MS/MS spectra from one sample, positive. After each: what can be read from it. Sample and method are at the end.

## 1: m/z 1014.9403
575.5723[21], 603.6402[515], 605.7665[16], 631.6473[172], 659.6604[49], 661.7180[16]
687.7219[133], 689.7124[50], 713.7526[93] C50H97O+, 715.7565[1000], 741.8566[24], 743.7671[24]
980.0569[20], 997.9514[325]
Assignment: Tentative composition C65H124NO6+. tR 73.9 min.

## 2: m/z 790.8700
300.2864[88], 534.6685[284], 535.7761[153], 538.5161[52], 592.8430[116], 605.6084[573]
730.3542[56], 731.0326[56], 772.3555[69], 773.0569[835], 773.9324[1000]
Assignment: Tentative composition C54H112NO+. This scan alone may not settle the call. tR 73.9 min.

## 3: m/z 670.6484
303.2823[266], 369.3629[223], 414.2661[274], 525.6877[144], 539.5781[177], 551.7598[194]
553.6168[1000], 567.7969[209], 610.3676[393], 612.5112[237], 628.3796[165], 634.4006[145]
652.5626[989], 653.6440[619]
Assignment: Tentative composition C45H84NO2+. tR 74.5 min.

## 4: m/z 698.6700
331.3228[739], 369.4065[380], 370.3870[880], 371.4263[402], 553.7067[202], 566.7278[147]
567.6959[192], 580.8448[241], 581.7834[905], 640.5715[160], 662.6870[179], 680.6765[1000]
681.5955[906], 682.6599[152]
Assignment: Reads as inorganic or metal-containing ion. tR 74.4 min.

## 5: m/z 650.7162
282.3153[30], 300.3254[26], 310.3465[27], 328.3571[1000] C21H46NO+, 338.3773[73] C23H48N+, 356.3883[190] C23H50NO+
370.4038[22], 408.4561[39], 412.4504[22], 450.5025[28], 492.5492[28], 496.5448[34]
562.6289[12], 650.7157[188] C44H92NO+ precursor
Assignment: Tentative composition C44H92NO+. tR 74.9 min.

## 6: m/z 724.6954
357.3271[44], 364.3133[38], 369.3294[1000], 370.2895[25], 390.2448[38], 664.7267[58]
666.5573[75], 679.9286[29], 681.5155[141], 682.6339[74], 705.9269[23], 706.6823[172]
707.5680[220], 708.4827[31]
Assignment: Tentative composition C49H90NO2+. Much of the strong signal is not assigned to this ion. tR 75.1 min.

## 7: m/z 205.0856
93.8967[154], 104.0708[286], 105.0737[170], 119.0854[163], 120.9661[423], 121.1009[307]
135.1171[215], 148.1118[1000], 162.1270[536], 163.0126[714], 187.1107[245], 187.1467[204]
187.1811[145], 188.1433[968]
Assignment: Losses from the precursor: C3H2O3 to 119.0854. Fragments with one fitting formula: 119.0854 C9H11+. tR 75.1 min.

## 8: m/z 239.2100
98.0965[92] C6H12N+, 116.9679[110], 124.1120[121] C8H14N+, 125.0961[112] C8H13O+, 138.1277[97] C9H16N+, 139.1117[141] C9H15O+
164.1433[110] C11H18N+ (C3H9NO lost), 178.1588[51] C12H20N+ (C2H7NO lost), 182.1539[623] C11H20NO+ (C3H7N lost), 196.1694[182] C12H22NO+ (C2H5N lost), 197.0408[89], 221.2010[96] C14H25N2+ (H2O lost)
222.1851[218] C14H24NO+ (NH3 lost), 239.2117[1000] C14H27N2O+ precursor
Assignment: C14H27N2O+; most likely C14H26N2O as [M+H]+. No structure assigned. tR 74.7 min.

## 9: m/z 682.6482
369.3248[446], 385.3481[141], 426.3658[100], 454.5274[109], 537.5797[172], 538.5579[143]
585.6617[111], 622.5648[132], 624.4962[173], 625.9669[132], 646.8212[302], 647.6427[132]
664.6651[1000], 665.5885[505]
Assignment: Tentative composition C46H84NO2+. This scan alone may not settle the call. tR 74.0 min.

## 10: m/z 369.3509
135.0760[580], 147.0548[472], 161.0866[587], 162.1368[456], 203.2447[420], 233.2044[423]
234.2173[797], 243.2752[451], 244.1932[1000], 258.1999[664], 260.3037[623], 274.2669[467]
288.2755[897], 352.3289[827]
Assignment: Ion formula C27H45+; adduct and structure open. This scan alone may not settle the call. Much of the strong signal is not assigned to this ion. tR 75.2 min.

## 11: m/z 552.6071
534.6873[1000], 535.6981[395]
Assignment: Ion formula C37H78NO+; adduct and structure open. This scan alone may not settle the call. tR 73.9 min.

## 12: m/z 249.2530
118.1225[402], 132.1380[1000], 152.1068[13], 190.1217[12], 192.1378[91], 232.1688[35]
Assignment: Fragments with one fitting formula: 132.1380 C7H18NO+, 118.1225 C6H16NO+. tR 74.7 min.

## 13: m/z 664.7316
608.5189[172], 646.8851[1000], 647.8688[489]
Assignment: Reads as inorganic or metal-containing ion. tR 74.3 min.

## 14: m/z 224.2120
98.0965[79] C6H12N+, 100.1120[84] C6H14N+, 111.0805[79], 124.1121[75] C8H14N+, 125.1073[172] C7H13N2+ (C6H13N lost), 138.1275[64] C9H16N+ (C4H10N2 lost)
164.1065[91], 164.1434[1000] C11H18N+ (C2H8N2 lost), 165.1383[97] C10H17N2+ (C3H9N lost), 167.1540[249] C10H19N2+ (C3H7N lost), 181.1698[81] C11H21N2+ (C2H5N lost), 182.1173[52]
182.1539[630], 207.1856[146] C13H23N2+ (NH3 lost)
Assignment: C13H26N3+; most likely C13H25N3 as [M+H]+. No structure assigned. tR 75.5 min.
Chance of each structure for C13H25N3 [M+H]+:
  CC(C)C1N2CC3(C)CN1CC(C)(C2)C3N 0.11
  something else 0.89

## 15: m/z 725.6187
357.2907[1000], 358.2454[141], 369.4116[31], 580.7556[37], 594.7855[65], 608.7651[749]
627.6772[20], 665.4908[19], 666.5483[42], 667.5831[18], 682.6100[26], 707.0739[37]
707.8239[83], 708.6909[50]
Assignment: Ion formula C49H82NaO2+; adduct and structure open. This scan alone may not settle the call. Much of the strong signal is not assigned to this ion. tR 73.8 min.

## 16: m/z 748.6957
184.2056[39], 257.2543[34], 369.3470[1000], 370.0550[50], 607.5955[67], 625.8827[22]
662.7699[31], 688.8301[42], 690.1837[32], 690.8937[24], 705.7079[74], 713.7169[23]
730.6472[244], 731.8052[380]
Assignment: Tentative composition C51H90NO2+. Much of the strong signal is not assigned to this ion. tR 74.4 min.

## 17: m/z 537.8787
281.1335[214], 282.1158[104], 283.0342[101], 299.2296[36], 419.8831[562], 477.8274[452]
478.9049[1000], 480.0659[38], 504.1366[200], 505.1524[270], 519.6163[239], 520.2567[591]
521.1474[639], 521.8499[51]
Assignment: Reads as inorganic or metal-containing ion. This scan alone may not settle the call. tR 76.2 min.

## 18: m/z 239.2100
98.0964[131] C6H12N+, 116.9678[163], 124.1119[144] C8H14N+, 125.0959[158] C8H13O+, 138.1275[117] C9H16N+, 139.1115[186] C9H15O+
164.1432[147] C11H18N+ (C3H9NO lost), 178.1587[63] C12H20N+ (C2H7NO lost), 182.1537[729] C11H20NO+ (C3H7N lost), 196.1692[239] C12H22NO+ (C2H5N lost), 197.0407[88], 221.2009[101] C14H25N2+ (H2O lost)
222.1848[246] C14H24NO+ (NH3 lost), 239.2114[1000] C14H27N2O+ precursor
Assignment: C14H27N2O+; most likely C14H26N2O as [M+H]+. No structure assigned. tR 75.9 min.

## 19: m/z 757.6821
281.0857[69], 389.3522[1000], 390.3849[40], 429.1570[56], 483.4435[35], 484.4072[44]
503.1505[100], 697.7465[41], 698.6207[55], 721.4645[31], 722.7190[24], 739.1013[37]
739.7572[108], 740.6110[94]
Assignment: Tentative composition C51H90NaO2+. Another ion of the same compound would help confirm this. Much of the strong signal is not assigned to this ion. tR 76.1 min.

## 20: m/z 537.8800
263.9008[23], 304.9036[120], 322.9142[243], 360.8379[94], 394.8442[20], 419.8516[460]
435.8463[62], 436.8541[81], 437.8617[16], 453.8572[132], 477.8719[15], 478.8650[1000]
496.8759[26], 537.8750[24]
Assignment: Reads as inorganic or metal-containing ion. tR 75.1 min.

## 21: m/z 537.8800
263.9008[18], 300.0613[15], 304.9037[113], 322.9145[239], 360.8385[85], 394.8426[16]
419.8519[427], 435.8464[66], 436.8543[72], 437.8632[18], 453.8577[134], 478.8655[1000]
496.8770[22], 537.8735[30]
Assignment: Reads as inorganic or metal-containing ion. tR 74.1 min.

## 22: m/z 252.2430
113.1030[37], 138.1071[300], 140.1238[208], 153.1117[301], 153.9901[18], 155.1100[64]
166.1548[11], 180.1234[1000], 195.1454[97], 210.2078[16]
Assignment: Ion formula C15H30N3+; adduct and structure open. This scan alone may not settle the call. Much of the strong signal is not assigned to this ion. tR 74.2 min.

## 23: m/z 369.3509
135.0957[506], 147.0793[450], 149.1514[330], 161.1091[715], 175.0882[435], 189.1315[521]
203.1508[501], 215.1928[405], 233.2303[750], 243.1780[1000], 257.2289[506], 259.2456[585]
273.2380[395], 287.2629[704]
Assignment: Ion formula C27H45+; adduct and structure open. This scan alone may not settle the call. Much of the strong signal is not assigned to this ion. tR 74.0 min.

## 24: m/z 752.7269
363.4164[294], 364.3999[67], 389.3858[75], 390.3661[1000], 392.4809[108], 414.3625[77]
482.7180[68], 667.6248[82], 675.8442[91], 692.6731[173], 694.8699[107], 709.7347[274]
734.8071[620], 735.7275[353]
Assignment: Tentative composition C51H94NO2+. Much of the strong signal is not assigned to this ion. tR 76.0 min.

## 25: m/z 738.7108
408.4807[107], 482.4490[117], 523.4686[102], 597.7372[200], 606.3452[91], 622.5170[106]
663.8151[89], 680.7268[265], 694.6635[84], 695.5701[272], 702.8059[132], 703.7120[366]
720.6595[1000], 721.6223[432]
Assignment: Tentative composition C50H92NO2+. tR 75.7 min.

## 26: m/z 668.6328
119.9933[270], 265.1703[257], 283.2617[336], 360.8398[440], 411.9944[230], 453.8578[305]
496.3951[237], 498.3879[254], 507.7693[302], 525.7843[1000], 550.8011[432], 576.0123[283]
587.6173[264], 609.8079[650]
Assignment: Tentative composition C45H82NO2+. tR 73.8 min.

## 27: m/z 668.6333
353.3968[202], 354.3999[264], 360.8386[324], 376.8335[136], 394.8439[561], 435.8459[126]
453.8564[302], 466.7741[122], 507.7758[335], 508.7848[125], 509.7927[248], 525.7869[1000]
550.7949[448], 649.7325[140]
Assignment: Tentative composition C45H82NO2+. Much of the strong signal is not assigned to this ion. tR 74.9 min.

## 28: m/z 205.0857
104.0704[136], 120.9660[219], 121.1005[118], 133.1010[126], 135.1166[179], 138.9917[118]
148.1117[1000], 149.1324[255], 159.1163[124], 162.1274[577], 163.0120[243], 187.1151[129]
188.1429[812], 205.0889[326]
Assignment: Tentative composition C12H13O3+. This spectrum alone may not be enough to confirm it. tR 76.2 min.

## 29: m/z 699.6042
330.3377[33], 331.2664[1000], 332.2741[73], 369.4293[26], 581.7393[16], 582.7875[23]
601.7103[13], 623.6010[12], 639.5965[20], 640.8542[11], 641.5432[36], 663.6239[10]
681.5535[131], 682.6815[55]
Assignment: Ion formula C47H80NaO2+; adduct and structure open. This scan alone may not settle the call. tR 73.7 min.

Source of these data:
Species: Homo sapiens
Acquired on: LTQ Orbitrap Velos
Method: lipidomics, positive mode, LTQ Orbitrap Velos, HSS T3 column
Treatment: icMERS-CoV infection
Material: primary human airway epithelial cells
Time: 0 h
Extract: MPLEx chloroform/methanol, organic phase
Dataset: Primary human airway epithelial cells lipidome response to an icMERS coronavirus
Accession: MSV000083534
